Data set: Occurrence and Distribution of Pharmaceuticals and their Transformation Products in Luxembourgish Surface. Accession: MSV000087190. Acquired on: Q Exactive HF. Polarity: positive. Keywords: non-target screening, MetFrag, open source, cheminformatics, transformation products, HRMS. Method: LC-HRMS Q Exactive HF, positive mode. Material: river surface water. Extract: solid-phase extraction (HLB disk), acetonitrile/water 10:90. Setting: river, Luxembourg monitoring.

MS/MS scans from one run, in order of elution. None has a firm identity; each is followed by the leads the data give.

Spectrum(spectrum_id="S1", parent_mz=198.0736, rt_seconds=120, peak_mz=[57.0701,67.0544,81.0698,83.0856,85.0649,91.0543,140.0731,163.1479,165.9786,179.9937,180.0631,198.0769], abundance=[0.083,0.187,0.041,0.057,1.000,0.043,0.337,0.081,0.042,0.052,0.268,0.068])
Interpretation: Tentative composition C7H13NNaO4+. (p = 0.59).
Peaks: 57.0701 = C4H9+; 67.0544 = C5H7+; 81.0698 = C6H9+; 83.0856 = C6H11+; 85.0649 = C5H9O+; 91.0543 = C7H7+; 180.0631 = C7H11NNaO3+

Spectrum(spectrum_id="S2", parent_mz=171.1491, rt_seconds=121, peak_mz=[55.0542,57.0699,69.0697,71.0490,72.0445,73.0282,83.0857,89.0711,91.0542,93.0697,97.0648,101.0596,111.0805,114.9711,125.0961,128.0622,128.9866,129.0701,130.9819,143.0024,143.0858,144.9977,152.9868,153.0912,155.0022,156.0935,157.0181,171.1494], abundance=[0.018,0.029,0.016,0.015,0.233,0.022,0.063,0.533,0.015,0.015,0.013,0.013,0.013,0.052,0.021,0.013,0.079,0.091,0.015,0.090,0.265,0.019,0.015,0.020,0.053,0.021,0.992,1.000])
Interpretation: Tentative composition C9H19N2O+.

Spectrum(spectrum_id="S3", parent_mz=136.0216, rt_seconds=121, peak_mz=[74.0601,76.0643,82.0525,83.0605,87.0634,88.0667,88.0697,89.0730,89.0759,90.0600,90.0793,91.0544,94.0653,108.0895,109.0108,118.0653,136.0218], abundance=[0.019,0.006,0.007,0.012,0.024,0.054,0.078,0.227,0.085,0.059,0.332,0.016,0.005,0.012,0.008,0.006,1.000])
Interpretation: Tentative composition C7H6NS+. The call may need more than this one scan.

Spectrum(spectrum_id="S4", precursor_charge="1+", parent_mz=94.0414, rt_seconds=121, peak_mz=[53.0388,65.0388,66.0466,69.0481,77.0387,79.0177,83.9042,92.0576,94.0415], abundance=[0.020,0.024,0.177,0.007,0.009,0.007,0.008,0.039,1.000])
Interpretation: Neutral losses: CO to 66.0466. By mass alone: 77.0387 C6H5+, 65.0388 C5H5+, 53.0388 C4H5+.

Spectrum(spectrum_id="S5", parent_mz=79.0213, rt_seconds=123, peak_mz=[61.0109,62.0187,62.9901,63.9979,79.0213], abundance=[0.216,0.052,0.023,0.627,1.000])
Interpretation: Dimethyl sulfoxide, C[S+](C)[O-]; C2H6OS, [M+H]+. No standard was run. (p = 0.90).
Peaks: 61.0109 = C2H5S+; 79.0213 = C2H7OS+ (precursor)
Chance of each structure for C2H6OS [M+H]+: Dimethyl sulfoxide, C[S+](C)[O-]: 90%; something else: 10%

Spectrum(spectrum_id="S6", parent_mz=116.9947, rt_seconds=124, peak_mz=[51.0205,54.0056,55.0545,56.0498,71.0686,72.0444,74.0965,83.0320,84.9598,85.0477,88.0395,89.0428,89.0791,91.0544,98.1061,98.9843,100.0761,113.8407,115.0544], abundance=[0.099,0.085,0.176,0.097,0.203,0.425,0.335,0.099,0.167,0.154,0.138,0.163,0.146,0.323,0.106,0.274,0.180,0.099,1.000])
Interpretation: Neutral losses: H2O to 98.9843.

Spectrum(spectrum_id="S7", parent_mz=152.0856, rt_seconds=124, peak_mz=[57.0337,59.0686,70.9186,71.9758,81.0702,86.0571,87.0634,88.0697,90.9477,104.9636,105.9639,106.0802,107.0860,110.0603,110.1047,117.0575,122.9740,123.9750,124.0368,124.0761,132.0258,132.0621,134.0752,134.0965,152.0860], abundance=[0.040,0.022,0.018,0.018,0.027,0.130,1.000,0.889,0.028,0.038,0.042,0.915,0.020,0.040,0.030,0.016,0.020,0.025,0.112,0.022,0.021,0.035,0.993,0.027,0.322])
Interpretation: Neutral losses: H2O to 134.0752, CH2O2 to 106.0802, CH2O2 + H2O to 88.0697.

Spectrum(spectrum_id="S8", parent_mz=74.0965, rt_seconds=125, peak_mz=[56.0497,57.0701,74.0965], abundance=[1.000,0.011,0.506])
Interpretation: Composition C4H12N+; not identified further. Some main peaks are unassigned, so the spectrum may be mixed.

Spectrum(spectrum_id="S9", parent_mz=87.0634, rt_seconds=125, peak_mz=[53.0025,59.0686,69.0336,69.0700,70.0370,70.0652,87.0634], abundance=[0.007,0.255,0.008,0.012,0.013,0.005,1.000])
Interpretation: Composition C4H8NO+; not identified further. The selected precursor is its M+1 isotope peak.

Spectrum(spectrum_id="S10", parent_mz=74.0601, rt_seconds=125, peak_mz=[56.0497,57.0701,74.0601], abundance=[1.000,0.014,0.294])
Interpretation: Composition C3H8NO+; not identified further. May be an in-source fragment. (p = 1.00).
Peaks: 56.0497 = C3H6N+; 74.0601 = C3H8NO+ (precursor)

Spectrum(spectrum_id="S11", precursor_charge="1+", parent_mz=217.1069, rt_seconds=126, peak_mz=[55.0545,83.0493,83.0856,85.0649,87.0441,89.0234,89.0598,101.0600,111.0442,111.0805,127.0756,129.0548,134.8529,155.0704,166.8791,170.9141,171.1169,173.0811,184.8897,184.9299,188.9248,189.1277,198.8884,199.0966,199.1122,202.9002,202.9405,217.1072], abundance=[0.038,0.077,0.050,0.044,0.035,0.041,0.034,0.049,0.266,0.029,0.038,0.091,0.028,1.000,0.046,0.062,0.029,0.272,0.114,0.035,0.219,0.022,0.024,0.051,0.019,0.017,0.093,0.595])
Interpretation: Ion C10H17O5+, likely [M+H]+ of C10H16O5; structure open. (p = 0.79).
Peaks: 83.0493 = C5H7O+; 83.0856 = C6H11+; 85.0649 = C5H9O+; 89.0234 = C3H5O3+; 101.0600 = C5H9O2+; 111.0442 = C6H7O2+; 129.0548 = C6H9O3+; 155.0704 = C8H11O3+; 173.0811 = C8H13O4+; 199.0966 = C10H15O4+; 217.1072 = C10H17O5+ (precursor)
Chance of each structure: Lactone G (AA-DEG), O=C1CCCCC(=O)OCCOCCO1 as [M+H]+: 21%; bis(2-hydroxyethyl) hexanedioate, O=C(CCCCC(=O)OCCO)OCCO as [M+H-H2O]+: 6%; something else: 73%

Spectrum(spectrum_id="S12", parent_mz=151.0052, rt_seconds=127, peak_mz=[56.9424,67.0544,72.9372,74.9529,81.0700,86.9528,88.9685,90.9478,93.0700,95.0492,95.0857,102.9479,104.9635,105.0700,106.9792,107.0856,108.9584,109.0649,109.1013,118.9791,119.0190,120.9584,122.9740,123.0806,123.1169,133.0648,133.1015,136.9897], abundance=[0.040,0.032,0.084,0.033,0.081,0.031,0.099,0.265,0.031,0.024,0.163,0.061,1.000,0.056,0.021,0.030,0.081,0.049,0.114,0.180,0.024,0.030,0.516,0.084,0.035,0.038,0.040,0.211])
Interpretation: Reads as inorganic or metal-containing ion. (p = 0.80)

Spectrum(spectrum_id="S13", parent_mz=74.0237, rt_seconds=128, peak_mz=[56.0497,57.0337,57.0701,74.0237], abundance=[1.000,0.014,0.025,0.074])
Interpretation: Tentative composition C2H4NO2+. May be an in-source fragment.

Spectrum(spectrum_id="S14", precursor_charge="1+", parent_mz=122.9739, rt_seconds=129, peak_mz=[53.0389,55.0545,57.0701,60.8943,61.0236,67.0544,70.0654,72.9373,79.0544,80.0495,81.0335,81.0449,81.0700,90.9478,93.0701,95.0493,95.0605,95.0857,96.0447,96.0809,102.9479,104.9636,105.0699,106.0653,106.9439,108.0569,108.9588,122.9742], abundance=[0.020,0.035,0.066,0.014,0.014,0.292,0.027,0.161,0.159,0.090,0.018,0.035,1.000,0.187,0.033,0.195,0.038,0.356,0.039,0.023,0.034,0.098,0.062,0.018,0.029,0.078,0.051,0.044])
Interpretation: Neutral losses: CH4O to 90.9478.

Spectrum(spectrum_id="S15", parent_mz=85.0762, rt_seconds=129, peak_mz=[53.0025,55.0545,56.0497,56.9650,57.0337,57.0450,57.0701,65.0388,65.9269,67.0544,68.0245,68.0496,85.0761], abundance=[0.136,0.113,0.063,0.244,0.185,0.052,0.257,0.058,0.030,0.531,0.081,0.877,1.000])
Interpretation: Ion C4H9N2+, likely [M+H]+ of C4H8N2; structure open.

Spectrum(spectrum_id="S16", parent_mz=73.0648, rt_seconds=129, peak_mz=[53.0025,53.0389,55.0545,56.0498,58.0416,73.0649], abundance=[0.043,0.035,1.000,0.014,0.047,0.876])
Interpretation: Ion C4H9O+, likely [M+H]+ of C4H8O; structure open. Likely class: Organooxygen compounds. (p = 0.95).
Peaks: 55.0545 = C4H7+; 73.0649 = C4H9O+ (precursor)
Chance of each structure for C4H8O [M+H]+: Butanone, CCC(C)=O: 47%; 2-methylpropanal, CC(C)C=O: 11%; something else: 42%

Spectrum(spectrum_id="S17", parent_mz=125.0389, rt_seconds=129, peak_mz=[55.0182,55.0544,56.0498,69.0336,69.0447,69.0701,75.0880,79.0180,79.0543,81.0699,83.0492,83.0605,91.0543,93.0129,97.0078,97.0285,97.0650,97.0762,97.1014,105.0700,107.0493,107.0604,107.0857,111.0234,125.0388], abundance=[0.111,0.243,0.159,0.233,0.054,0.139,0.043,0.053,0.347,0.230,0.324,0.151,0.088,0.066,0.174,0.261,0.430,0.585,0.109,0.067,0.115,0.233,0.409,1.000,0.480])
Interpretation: Neutral losses: C2H4 to 97.0078.

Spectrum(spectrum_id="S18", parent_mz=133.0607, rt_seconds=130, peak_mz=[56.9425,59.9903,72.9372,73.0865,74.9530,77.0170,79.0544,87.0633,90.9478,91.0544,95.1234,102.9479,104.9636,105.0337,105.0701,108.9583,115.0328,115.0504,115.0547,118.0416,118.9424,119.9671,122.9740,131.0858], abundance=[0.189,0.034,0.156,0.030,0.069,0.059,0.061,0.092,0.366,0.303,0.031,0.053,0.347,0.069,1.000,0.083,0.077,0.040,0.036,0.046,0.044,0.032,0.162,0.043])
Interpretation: By mass alone: 79.0544 C6H7+.

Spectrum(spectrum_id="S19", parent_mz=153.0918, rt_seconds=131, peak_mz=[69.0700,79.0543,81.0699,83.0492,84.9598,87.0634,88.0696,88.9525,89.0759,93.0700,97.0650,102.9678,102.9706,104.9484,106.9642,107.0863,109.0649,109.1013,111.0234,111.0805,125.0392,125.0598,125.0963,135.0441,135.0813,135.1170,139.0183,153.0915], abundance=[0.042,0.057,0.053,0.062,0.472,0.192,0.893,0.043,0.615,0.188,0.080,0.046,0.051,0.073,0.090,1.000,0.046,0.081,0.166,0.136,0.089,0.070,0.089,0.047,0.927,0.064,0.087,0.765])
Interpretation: Tentative composition C9H13O2+. A better scan would help confirm this.
